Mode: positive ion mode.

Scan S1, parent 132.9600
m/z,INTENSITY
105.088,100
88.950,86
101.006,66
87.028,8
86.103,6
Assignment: Likely inorganic or metal-containing ion. A better scan would help confirm this. Retention 10.8 min.

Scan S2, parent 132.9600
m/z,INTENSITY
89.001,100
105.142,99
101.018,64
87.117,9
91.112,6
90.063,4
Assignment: Likely inorganic or metal-containing ion. A better scan would help confirm this. Retention 10.8 min.

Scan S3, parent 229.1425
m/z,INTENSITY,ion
211.134,100,C12H19O3+
147.074,49,
129.044,34,
193.074,9,
201.078,8,
197.109,7,
111.055,6,
187.116,6,
141.119,4,
186.078,3,
185.161,3,
183.081,3,
Assignment: Ion formula probably C12H21O4+. A better scan would help confirm this. Retention 10.8 min.

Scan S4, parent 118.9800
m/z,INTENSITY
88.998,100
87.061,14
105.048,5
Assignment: Likely inorganic or metal-containing ion. A better scan would help confirm this. Retention 10.8 min.

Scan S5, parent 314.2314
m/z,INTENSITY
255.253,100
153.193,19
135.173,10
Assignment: Ion formula probably C17H32NO4+. A better scan would help confirm this. Much of the strong signal is not assigned to this ion. Retention 10.8 min.

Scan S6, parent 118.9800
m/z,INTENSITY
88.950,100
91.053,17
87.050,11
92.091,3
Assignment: Likely inorganic or metal-containing ion. A better scan would help confirm this. Retention 10.8 min.

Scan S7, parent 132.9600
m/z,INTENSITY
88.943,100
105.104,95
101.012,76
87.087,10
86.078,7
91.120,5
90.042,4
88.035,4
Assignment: Likely inorganic or metal-containing ion. A better scan would help confirm this. Retention 10.8 min.

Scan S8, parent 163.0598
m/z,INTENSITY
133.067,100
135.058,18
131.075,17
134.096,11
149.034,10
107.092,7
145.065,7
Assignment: Ion formula probably C6H11O5+. A better scan would help confirm this. Much of the strong signal is not assigned to this ion. Retention 10.8 min.

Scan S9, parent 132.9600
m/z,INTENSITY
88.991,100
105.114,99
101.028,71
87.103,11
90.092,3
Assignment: Likely inorganic or metal-containing ion. A better scan would help confirm this. Retention 10.7 min.

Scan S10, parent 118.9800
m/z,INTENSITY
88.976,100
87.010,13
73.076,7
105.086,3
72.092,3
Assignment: Likely inorganic or metal-containing ion. A better scan would help confirm this. Retention 10.7 min.

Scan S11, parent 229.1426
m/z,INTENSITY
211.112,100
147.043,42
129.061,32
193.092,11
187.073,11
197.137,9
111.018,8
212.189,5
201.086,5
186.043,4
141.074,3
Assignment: Ion formula probably C12H21O4+. A better scan would help confirm this. Much of the strong signal is not assigned to this ion. Retention 10.8 min.

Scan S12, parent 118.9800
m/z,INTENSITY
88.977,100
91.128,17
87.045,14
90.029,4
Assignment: Likely inorganic or metal-containing ion. Retention 10.8 min.

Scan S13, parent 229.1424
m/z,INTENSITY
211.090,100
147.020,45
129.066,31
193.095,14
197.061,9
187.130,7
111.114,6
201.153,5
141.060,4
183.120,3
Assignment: Ion formula probably C12H21O4+. A better scan would help confirm this. Much of the strong signal is not assigned to this ion. Retention 10.7 min.

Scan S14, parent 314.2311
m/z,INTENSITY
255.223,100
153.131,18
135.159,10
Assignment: Ion formula probably C17H32NO4+. A better scan would help confirm this. Much of the strong signal is not assigned to this ion. Retention 10.8 min.

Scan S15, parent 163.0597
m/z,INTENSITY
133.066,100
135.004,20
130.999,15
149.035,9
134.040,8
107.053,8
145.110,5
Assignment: Ion formula probably C6H11O5+. A better scan would help confirm this. Much of the strong signal is not assigned to this ion. Retention 10.8 min.

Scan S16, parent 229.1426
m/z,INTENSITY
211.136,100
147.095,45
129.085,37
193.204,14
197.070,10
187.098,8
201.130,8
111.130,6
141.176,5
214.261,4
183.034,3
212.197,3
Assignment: Ion formula probably C12H21O4+. A better scan would help confirm this. Much of the strong signal is not assigned to this ion. Retention 10.8 min.

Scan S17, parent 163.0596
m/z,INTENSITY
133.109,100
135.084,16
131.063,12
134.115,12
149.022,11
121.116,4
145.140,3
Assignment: Ion formula probably C6H11O5+. A better scan would help confirm this. Much of the strong signal is not assigned to this ion. Retention 10.7 min.

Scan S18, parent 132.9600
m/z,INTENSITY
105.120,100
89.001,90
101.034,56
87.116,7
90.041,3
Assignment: Likely inorganic or metal-containing ion. A better scan would help confirm this. Retention 10.8 min.

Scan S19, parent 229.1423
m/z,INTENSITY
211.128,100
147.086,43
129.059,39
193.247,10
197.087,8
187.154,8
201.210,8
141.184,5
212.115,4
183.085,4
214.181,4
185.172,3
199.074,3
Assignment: Ion formula probably C12H21O4+. A better scan would help confirm this. Retention 10.8 min.

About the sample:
Sample origin: Homo sapiens
MS platform: LTQ Orbitrap Velos (Thermo Scientific)
Material: maternal plasma
Study: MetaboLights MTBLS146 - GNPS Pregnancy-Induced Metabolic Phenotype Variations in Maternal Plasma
Keywords: Homo sapiens
MassIVE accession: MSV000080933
